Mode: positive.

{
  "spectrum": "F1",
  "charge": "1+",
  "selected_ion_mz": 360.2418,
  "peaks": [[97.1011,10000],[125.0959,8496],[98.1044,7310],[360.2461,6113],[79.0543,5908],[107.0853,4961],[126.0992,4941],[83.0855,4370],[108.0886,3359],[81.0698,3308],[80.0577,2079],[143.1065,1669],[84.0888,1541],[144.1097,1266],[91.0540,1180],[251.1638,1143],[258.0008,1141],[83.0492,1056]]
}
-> By mass alone: 143.1065 C8H15O2+, 125.0959 C8H13O+, 107.0853 C8H11+, 97.1011 C7H13+, 91.0540 C7H7+, 83.0855 C6H11+, 83.0492 C5H7O+, 81.0698 C6H9+, 79.0543 C6H7+. Formula: undetermined. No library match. Retention 4.0 min.

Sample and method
Species named by the depositors: Homo sapiens
Acquired on: Q Exactive
Study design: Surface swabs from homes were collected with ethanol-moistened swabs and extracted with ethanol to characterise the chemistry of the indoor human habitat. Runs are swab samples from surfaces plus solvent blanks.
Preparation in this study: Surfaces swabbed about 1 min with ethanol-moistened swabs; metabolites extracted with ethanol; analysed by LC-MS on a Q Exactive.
Material: surface swab
Extract: ethanol
Setting: house
Title: Homechem LCMS data
Tags: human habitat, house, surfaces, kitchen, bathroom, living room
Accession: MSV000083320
